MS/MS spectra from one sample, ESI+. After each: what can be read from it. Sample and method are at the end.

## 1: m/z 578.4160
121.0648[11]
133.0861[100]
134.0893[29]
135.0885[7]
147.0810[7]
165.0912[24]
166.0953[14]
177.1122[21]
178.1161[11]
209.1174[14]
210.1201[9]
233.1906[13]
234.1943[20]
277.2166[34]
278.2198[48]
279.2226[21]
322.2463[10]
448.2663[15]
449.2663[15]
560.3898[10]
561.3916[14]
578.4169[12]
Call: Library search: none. Candidate ion formulas, none certain: C32H56N3O6+ 0.72. Assuming C32H56N3O6+: main product ions: 561.3916 C32H53N2O6+, 449.2663 C24H37N2O6+, 277.2166 C18H29O2+, 233.1906 C16H25O+, 209.1174 C12H17O3+, 165.0912 C10H13O2+, 147.0810 C10H11O+, 121.0648 C8H9O+. Precursor loses NH3 to 561.3916. It comes off at 5.9 min.

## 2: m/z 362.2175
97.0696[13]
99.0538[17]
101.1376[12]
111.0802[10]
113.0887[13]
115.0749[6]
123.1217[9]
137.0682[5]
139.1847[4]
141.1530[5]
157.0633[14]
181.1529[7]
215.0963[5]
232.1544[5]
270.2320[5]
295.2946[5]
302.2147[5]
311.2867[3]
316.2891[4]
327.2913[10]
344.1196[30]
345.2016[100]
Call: Ion formula C17H32NO7+; adduct and structure open. This scan alone may not settle the call. It comes off at 5.2 min.

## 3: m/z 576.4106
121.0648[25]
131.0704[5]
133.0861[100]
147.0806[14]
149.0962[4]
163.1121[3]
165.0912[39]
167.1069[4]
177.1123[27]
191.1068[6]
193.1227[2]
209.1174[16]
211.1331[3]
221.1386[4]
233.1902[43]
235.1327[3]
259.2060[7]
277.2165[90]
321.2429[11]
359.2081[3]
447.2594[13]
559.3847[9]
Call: Tentatively Anapoe-X-114, CC(C)(C)CC(C)(C)c1ccc(OCCOCCOCCOCCOCCOCCOCCOCCO)cc1 (C30H54O9, [M+NH4]+). Likely class: Benzene and substituted derivatives. It comes off at 6.0 min.
Candidates for C30H54O9 [M+NH4]+, with the chance of each: Anapoe-X-114, CC(C)(C)CC(C)(C)c1ccc(OCCOCCOCCOCCOCCOCCOCCOCCO)cc1 61%; none of these 39%
Fragment ions: 559.3847: C30H55O9+; 447.2594: C22H39O9+; 277.2165: C18H29O2+; 259.2060: C18H27O+; 233.1902: C16H25O+; 221.1386: C10H21O5+; 209.1174: C12H17O3+; 191.1068: C12H15O2+; 177.1123: C8H17O4+; 165.0912: C10H13O2+; 149.0962: C10H13O+; 147.0806: C10H11O+; 133.0861: C6H13O3+; 131.0704: C6H11O3+; 121.0648: C8H9O+

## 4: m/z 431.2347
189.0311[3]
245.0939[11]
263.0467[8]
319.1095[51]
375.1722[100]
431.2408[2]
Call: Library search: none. Candidate ion formulas, none certain: C25H36O4P+ 0.46. Precursor loses C4H8 to 375.1722. It comes off at 5.4 min.

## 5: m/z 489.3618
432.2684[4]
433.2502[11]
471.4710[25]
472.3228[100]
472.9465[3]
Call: Best ion formula, uncertain: C26H50NO7+. The selected precursor is its M+1 isotope peak. It comes off at 6.1 min.

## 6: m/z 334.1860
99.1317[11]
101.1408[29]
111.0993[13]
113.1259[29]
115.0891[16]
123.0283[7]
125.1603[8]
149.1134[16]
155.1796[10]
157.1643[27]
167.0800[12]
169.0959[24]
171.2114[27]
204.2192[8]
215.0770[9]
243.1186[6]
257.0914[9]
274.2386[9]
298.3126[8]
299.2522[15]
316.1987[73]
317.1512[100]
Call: Ion formula C15H28NO7+; adduct and structure open. This scan alone may not settle the call. Some main peaks are unassigned, so the spectrum may be mixed. It comes off at 5.0 min.

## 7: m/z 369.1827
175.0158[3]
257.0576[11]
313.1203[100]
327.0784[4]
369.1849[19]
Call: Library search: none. Candidate ion formulas, none certain: C24H26NaO2+ 0.10. Precursor loses C4H8 to 313.1203. It comes off at 4.9 min.

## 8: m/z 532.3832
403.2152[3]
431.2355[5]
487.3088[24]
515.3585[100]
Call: Tentatively CC(C)(C)CC(C)(C)c1ccc(OCCOCCOCCOCCOCCOCCOCCO)cc1 (C28H50O8, [M+NH4]+). Likely class: Benzene and substituted derivatives. This scan alone may not settle the call. It comes off at 6.1 min.
Candidates for C28H50O8 [M+NH4]+, with the chance of each: CC(C)(C)CC(C)(C)c1ccc(OCCOCCOCCOCCOCCOCCOCCO)cc1 68%; none of these 32%
Fragment ions: 515.3585: C28H51O8+

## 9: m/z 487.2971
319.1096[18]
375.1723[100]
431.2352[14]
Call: Tentatively CC(C)(C)c1cc2c(c(C(C)(C)C)c1)OP(=O)(O)Oc1c(cc(C(C)(C)C)cc1C(C)(C)C)C2 (C29H43O4P, [M+H]+). It comes off at 5.1 min.
Candidates for C29H43O4P [M+H]+, with the chance of each: CC(C)(C)c1cc2c(c(C(C)(C)C)c1)OP(=O)(O)Oc1c(cc(C(C)(C)C)cc1C(C)(C)C)C2 54%; CC(C)(C)c1ccc2c(C(C)(C)C)c1Cc1c(C(C)(C)C)ccc(c1C(C)(C)C)OP(=O)(O)O2 4%; COP1(=O)Oc2c(cc(C(C)(C)C)cc2C(C)(C)C)-c2cc(C(C)(C)C)cc(C(C)(C)C)c2O1 4%; CC(C)(C)c1cc2c(c(C(C)(C)C)c1)Cc1c(cc(C(C)(C)C)cc1C(C)(C)C)OP(=O)(O)O2 4%; none of these 34%
Fragment ions: 431.2352: C25H36O4P+; 375.1723: C21H28O4P+; 319.1096: C17H20O4P+

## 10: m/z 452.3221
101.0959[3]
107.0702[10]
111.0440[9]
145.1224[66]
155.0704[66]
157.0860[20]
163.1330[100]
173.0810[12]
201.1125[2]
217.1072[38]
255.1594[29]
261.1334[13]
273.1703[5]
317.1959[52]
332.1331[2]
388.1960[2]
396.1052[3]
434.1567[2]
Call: Likely Bis[2-(2-butoxyethoxy)ethyl] hexandioate, CCCCOCCOCCOC(=O)CCCCC(=O)OCCOCCOCCCC (C22H42O8, [M+NH4]+). It comes off at 5.0 min.
Candidates for C22H42O8 [M+NH4]+, with the chance of each: Bis[2-(2-butoxyethoxy)ethyl] hexandioate, CCCCOCCOCCOC(=O)CCCCC(=O)OCCOCCOCCCC 72%; bis[2-[2-(2-methylpropoxy)ethoxy]ethyl] hexanedioate, CC(C)COCCOCCOC(=O)CCCCC(=O)OCCOCCOCC(C)C 7%; bis[2-(2-butoxyethoxy)ethyl] 3-methylpentanedioate, CCCCOCCOCCOC(=O)CC(C)CC(=O)OCCOCCOCCCC 3%; none of these 18%
Fragment ions: 217.1072: C10H17O5+; 173.0810: C8H13O4+; 163.1330: C8H19O3+; 157.0860: C8H13O3+; 155.0704: C8H11O3+; 145.1224: C8H17O2+; 111.0440: C6H7O2+; 107.0702: C4H11O3+

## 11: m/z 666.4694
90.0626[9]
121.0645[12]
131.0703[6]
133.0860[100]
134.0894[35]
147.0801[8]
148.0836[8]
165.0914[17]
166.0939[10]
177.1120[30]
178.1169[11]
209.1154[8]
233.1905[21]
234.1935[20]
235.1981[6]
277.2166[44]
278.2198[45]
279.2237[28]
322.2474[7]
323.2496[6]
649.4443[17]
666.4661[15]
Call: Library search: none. Formula: undetermined. Precursor loses NH3 to 649.4443. By mass alone: 165.0914 C10H13O2+, 133.0860 C6H13O3+, 131.0703 C6H11O3+. Possible markers: 133.0860 (polyethylene glycol unit). It comes off at 5.8 min.

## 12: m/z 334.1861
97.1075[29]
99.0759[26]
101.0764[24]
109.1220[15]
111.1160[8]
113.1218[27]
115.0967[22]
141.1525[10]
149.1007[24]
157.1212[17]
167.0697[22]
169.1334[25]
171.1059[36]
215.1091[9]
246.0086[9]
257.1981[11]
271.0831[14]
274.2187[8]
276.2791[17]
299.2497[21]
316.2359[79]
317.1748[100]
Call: Ion formula C15H28NO7+; adduct and structure open. This scan alone may not settle the call. It comes off at 5.4 min.

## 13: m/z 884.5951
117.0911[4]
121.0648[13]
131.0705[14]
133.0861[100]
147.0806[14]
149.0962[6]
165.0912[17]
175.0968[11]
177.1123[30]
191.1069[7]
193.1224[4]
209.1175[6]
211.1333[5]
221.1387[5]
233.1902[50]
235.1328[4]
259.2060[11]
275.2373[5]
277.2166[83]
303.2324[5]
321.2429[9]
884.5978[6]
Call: C44H86NO16+; most likely C44H82O16 as [M+NH4]+. No structure assigned. It comes off at 5.4 min.
Candidates for C44H82O16 [M+NH4]+, with the chance of each: CC(C)(C)CC(C)(C)c1ccc(OCCOCCOCCOCCOCCOCCOCCOCCOCCOCCOCCOCCOCCOCCOCCO)cc1 42%; CCCCCCCCc1ccc(OCCOCCOCCOCCOCCOCCOCCOCCOCCOCCOCCOCCOCCOCCOCCO)cc1 12%; none of these 46%
Fragment ions: 884.5978: C44H86NO16+ (precursor); 321.2429: C20H33O3+; 303.2324: C20H31O2+; 277.2166: C18H29O2+; 275.2373: C19H31O+; 259.2060: C18H27O+; 233.1902: C16H25O+; 221.1387: C10H21O5+; 211.1333: C12H19O3+; 209.1175: C12H17O3+; 193.1224: C12H17O2+; 191.1069: C12H15O2+; 177.1123: C8H17O4+; 175.0968: C8H15O4+; 165.0912: C10H13O2+; 149.0962: C10H13O+; 147.0806: C10H11O+; 133.0861: C6H13O3+; 131.0705: C6H11O3+; 121.0648: C8H9O+; 117.0911: C6H13O2+

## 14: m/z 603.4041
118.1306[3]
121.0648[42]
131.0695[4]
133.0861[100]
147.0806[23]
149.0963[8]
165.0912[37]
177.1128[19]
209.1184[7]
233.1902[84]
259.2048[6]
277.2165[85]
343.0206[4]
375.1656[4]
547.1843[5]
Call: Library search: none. Candidate ion formulas, none certain: C39H55O5+ 0.78. The first would be C39H54O5 as [M+H]+. Assuming C39H55O5+: peaks explained: 277.2165 C18H29O2+, 233.1902 C16H25O+, 209.1184 C12H17O3+, 165.0912 C10H13O2+, 149.0963 C10H13O+, 147.0806 C10H11O+, 131.0695 C6H11O3+, 121.0648 C8H9O+. It comes off at 5.8 min.

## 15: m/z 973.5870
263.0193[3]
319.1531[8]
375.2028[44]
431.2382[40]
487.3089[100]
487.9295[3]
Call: Best ion formula, uncertain: C58H87O8P2+. This scan alone may not settle the call. It comes off at 6.1 min.
Candidates for C29H43O4P [2M+H]+, with the chance of each: CC(C)(C)c1cc2c(c(C(C)(C)C)c1)OP(=O)(O)Oc1c(cc(C(C)(C)C)cc1C(C)(C)C)C2 30%; none of these 70%
Fragment ions: 487.3089: C26H49O4P2+; 431.2382: C32H31O+

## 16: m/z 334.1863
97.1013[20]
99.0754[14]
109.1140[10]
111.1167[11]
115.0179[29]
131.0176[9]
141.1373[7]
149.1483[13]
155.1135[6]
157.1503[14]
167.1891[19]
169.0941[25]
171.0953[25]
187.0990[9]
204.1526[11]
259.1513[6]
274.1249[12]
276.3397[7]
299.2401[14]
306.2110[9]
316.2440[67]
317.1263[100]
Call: Ion formula C15H28NO7+; adduct and structure open. This scan alone may not settle the call. It comes off at 6.3 min.

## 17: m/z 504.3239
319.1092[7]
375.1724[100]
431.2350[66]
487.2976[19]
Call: Best ion formula, uncertain: C29H47NO4P+. It comes off at 6.1 min.
Candidates for C29H43O4P [M+NH4]+, with the chance of each: CC(C)(C)c1cc2c(c(C(C)(C)C)c1)OP(=O)(O)Oc1c(cc(C(C)(C)C)cc1C(C)(C)C)C2 47%; none of these 53%
Fragment ions: 487.2976: C29H44O4P+; 431.2350: C25H36O4P+; 375.1724: C21H28O4P+; 319.1092: C17H20O4P+

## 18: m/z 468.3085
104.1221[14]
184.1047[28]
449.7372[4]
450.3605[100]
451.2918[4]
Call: Ion formula C22H47NO7P+; adduct and structure open. This scan alone may not settle the call. Some main peaks are unassigned, so the spectrum may be mixed. It comes off at 6.2 min.

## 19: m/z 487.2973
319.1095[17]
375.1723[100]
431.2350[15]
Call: Tentatively CC(C)(C)c1cc2c(c(C(C)(C)C)c1)OP(=O)(O)Oc1c(cc(C(C)(C)C)cc1C(C)(C)C)C2 (C29H43O4P, [M+H]+). Likely class: Organic phosphoric acids and derivatives. It comes off at 6.0 min.
Candidates for C29H43O4P [M+H]+, with the chance of each: CC(C)(C)c1cc2c(c(C(C)(C)C)c1)OP(=O)(O)Oc1c(cc(C(C)(C)C)cc1C(C)(C)C)C2 53%; CC(C)(C)c1ccc2c(C(C)(C)C)c1Cc1c(C(C)(C)C)ccc(c1C(C)(C)C)OP(=O)(O)O2 4%; COP1(=O)Oc2c(cc(C(C)(C)C)cc2C(C)(C)C)-c2cc(C(C)(C)C)cc(C(C)(C)C)c2O1 4%; CC(C)(C)c1cc2c(c(C(C)(C)C)c1)Cc1c(cc(C(C)(C)C)cc1C(C)(C)C)OP(=O)(O)O2 4%; none of these 35%
Fragment ions: 431.2350: C25H36O4P+; 375.1723: C21H28O4P+; 319.1095: C17H20O4P+

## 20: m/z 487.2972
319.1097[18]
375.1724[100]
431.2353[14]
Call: Tentatively CC(C)(C)c1cc2c(c(C(C)(C)C)c1)OP(=O)(O)Oc1c(cc(C(C)(C)C)cc1C(C)(C)C)C2 (C29H43O4P, [M+H]+). Likely class: Organic phosphoric acids and derivatives. It comes off at 5.6 min.
Candidates for C29H43O4P [M+H]+, with the chance of each: CC(C)(C)c1cc2c(c(C(C)(C)C)c1)OP(=O)(O)Oc1c(cc(C(C)(C)C)cc1C(C)(C)C)C2 54%; CC(C)(C)c1ccc2c(C(C)(C)C)c1Cc1c(C(C)(C)C)ccc(c1C(C)(C)C)OP(=O)(O)O2 4%; COP1(=O)Oc2c(cc(C(C)(C)C)cc2C(C)(C)C)-c2cc(C(C)(C)C)cc(C(C)(C)C)c2O1 4%; CC(C)(C)c1cc2c(c(C(C)(C)C)c1)Cc1c(cc(C(C)(C)C)cc1C(C)(C)C)OP(=O)(O)O2 4%; none of these 34%
Fragment ions: 431.2353: C25H36O4P+; 375.1724: C21H28O4P+; 319.1097: C17H20O4P+

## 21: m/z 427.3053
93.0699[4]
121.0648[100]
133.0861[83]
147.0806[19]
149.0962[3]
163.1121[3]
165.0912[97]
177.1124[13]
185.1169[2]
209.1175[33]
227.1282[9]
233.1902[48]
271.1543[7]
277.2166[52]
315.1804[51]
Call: Tentatively CC(C)(C)CC(C)(C)c1ccc(OCCOCCOCCOCCOCCO)cc1 (C24H42O6, [M+H]+). Likely class: Benzene and substituted derivatives. It comes off at 6.2 min.
Candidates for C24H42O6 [M+H]+, with the chance of each: CC(C)(C)CC(C)(C)c1ccc(OCCOCCOCCOCCOCCO)cc1 69%; CCCCCC(C)(C)c1ccc(OCCOCCOCCOCCOCCO)cc1 4%; none of these 27%
Fragment ions: 315.1804: C16H27O6+; 277.2166: C18H29O2+; 271.1543: C14H23O5+; 233.1902: C16H25O+; 227.1282: C12H19O4+; 209.1175: C12H17O3+; 165.0912: C10H13O2+; 147.0806: C10H11O+; 121.0648: C8H9O+; 93.0699: C7H9+

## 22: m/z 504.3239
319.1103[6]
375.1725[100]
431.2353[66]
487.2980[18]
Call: Best ion formula, uncertain: C29H47NO4P+. It comes off at 5.6 min.
Candidates for C29H43O4P [M+NH4]+, with the chance of each: CC(C)(C)c1cc2c(c(C(C)(C)C)c1)OP(=O)(O)Oc1c(cc(C(C)(C)C)cc1C(C)(C)C)C2 47%; none of these 53%
Fragment ions: 487.2980: C29H44O4P+; 431.2353: C25H36O4P+; 375.1725: C21H28O4P+; 319.1103: C17H20O4P+

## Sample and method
Source: Homo sapiens
MS platform: LTQ Velos ETD
Material: blood plasma
Method: LC-MS/MS lipidomics positive mode
Clinical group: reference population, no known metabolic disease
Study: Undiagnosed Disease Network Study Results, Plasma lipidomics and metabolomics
